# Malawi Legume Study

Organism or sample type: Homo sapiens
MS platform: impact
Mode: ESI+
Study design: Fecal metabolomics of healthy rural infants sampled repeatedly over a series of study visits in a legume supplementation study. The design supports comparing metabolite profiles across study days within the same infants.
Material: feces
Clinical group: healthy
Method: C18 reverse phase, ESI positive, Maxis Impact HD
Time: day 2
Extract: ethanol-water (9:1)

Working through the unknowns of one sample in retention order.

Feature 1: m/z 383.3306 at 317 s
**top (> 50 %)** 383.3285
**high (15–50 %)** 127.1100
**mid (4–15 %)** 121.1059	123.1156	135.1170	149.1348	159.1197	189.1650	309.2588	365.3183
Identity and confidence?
The ion is C27H43O+.

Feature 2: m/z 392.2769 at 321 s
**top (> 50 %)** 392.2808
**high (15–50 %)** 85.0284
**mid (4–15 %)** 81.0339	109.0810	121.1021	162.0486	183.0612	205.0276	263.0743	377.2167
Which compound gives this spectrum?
Best ion formula, uncertain: C23H38NO4+. A better scan would help confirm this.

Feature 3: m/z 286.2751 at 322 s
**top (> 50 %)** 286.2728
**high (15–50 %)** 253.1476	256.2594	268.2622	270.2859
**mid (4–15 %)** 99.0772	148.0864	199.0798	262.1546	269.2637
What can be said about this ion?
The ion is C17H36NO2+.

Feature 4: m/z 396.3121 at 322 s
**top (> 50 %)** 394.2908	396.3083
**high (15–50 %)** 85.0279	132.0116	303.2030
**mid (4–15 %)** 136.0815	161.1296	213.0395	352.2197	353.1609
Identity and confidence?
Best ion formula, uncertain: C23H42NO4+. A better scan would help confirm this. Much of the strong signal is not assigned to this ion.

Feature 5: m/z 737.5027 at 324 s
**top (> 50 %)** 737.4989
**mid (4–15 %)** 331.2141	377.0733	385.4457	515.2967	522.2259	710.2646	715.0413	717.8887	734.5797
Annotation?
Best ion formula, uncertain: C36H74NaO13+. Another ion of the same compound would help confirm this.

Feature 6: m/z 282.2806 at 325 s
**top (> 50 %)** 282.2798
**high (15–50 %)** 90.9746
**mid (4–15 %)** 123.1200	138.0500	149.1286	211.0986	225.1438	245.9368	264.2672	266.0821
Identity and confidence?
The ion is C18H36NO+. A better scan would help confirm this.

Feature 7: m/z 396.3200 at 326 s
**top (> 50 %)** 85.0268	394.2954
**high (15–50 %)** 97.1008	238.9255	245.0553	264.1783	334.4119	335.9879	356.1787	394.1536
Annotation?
Low-mass fragments fit 97.1008 C7H13+. No confident formula. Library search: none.

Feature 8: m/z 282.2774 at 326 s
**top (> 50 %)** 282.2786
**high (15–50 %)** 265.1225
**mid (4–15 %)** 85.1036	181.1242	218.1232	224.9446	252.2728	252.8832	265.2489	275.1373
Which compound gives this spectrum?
Best ion formula, uncertain: C18H36NO+. A better scan would help confirm this.

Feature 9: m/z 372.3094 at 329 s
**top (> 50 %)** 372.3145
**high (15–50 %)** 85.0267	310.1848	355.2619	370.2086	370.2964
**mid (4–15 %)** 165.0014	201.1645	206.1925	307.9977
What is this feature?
The ion is C21H42NO4+. A better scan would help confirm this.

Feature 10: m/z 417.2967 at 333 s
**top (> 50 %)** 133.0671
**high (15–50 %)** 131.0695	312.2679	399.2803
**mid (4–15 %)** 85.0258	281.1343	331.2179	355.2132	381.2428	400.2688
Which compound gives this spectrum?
Best ion formula, uncertain: C26H41O4+. A better scan would help confirm this. Much of the strong signal is not assigned to this ion.

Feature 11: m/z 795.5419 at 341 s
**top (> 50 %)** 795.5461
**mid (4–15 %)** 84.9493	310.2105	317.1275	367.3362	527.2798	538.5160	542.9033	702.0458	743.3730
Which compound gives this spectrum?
Best ion formula, uncertain: C39H80NaO14+. Another ion of the same compound would help confirm this.

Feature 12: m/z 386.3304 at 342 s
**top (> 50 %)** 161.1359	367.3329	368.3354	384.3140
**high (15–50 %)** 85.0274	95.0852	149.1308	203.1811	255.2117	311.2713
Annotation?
Low-mass fragments fit 95.0852 C7H11+. No confident formula. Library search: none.

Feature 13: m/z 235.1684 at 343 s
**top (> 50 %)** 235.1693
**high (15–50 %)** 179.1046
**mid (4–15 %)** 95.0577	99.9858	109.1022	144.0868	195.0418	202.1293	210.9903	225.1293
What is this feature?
The ion is C15H23O2+. A better scan would help confirm this.

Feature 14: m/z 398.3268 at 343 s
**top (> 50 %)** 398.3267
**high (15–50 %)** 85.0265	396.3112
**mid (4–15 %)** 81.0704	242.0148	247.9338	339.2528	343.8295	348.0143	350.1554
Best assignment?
Best ion formula, uncertain: C23H44NO4+.

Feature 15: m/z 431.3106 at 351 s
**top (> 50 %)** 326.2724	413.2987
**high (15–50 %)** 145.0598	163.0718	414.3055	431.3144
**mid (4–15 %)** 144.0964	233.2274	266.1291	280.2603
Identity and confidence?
The ion is C22H43N2O6+. A better scan would help confirm this.

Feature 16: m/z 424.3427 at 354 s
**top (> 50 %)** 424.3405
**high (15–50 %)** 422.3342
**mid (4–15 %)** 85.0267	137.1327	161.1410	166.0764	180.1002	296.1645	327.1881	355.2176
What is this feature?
Best ion formula, uncertain: C25H46NO4+.

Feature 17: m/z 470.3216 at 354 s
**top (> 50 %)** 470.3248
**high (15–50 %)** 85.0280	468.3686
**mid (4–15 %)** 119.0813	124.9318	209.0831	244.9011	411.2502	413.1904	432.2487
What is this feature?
Precursor loses C3H9N to 411.2502. Low-mass fragments fit 85.0280 C4H5O2+. No confident formula. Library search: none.

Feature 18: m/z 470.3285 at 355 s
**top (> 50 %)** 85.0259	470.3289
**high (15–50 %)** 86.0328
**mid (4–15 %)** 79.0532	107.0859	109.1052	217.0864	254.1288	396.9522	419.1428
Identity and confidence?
Best ion formula, uncertain: C29H44NO4+. A better scan would help confirm this.

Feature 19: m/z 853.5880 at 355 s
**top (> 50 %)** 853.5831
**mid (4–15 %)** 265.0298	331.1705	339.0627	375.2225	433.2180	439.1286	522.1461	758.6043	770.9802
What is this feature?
The ion is C42H86NaO15+. Another ion of the same compound would help confirm this.

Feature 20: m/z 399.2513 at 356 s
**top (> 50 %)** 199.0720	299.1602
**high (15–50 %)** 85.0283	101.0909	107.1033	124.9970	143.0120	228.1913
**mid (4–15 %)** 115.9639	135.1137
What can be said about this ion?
Tentatively Tri(butoxyethyl)phosphate, CCCCOCCOP(=O)(OCCOCCCC)OCCOCCCC or a related isomer (C18H39O7P, [M+H]+).

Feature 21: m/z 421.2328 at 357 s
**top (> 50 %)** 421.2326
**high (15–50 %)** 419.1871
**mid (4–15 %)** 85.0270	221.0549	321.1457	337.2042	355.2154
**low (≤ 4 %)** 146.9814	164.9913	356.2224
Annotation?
Best ion formula, uncertain: C18H39NaO7P+.

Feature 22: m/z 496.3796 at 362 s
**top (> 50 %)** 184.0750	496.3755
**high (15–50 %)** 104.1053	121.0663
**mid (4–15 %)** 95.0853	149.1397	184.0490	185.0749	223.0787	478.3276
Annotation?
Best ion formula, uncertain: C25H55NO6P+.

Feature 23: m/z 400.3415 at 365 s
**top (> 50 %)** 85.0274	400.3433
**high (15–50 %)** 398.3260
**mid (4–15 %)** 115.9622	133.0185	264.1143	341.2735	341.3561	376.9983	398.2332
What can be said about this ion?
The ion is C23H46NO4+.

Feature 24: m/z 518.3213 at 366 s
**top (> 50 %)** 518.3221
**high (15–50 %)** 104.1065 [C5H14NO+]	459.2505 [C21H41NaO7P+ (C3H9N lost)]	515.3255	515.8199	516.3177
**mid (4–15 %)** 86.0958 [C5H12N+]	146.9818 [C2H5NaO4P+]	184.0727	460.2551
Which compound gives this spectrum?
Tentatively the lipid LPC 16:0 (C24H50NO7P, [M+Na]+). (p = 0.63)

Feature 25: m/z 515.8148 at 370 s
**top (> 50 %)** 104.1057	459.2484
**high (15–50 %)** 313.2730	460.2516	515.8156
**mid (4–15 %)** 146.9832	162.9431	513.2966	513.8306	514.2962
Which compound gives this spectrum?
Low-mass fragments fit 104.1057 C5H14NO+. Often a marker: 104.1057 (choline); isomers are possible. No confident formula. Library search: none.

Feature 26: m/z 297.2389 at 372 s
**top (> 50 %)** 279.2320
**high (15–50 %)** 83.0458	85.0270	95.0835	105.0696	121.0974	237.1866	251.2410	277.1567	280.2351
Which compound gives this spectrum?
No confident formula. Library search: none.

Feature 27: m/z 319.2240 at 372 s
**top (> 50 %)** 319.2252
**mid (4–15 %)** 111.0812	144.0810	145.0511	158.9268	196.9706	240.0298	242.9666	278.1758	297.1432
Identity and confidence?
The ion is C18H32NaO3+. Another ion of the same compound would help confirm this.

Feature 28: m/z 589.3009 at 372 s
**top (> 50 %)** 299.1388 [C17H19N2O3+]
**high (15–50 %)** 180.1032 [C10H14NO2+]	300.1436	301.1534 [C17H21N2O3+]	303.1681	464.2165 [C26H30N3O5+]	589.3022 [C33H41N4O6+ precursor]
**mid (4–15 %)** 240.1250 [C12H18NO4+]	297.1209	465.2220
What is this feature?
Tentatively C=CC1=C(C)C(Cc2[nH]c(Cc3[nH]c(C=C4NC(=O)C(C)=C4CC)c(C)c3CCC(=O)O)c(CCC(=O)O)c2C)NC1=O or a related isomer (C33H40N4O6, [M+H]+). (p = 0.51)

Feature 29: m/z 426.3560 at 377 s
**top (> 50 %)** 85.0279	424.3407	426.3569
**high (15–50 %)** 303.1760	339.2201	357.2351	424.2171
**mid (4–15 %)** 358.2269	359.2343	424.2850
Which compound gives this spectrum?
The ion is C25H48NO4+. A better scan would help confirm this.

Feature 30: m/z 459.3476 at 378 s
**top (> 50 %)** 165.0913 [C10H13O2+]
**mid (4–15 %)** 137.0932	166.0923	290.2590	339.2223	357.2317	375.2479	441.3246
**low (≤ 4 %)** 307.1432	400.2606
Best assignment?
Best ion formula, uncertain: C29H47O4+. A better scan would help confirm this. (p = 0.83)
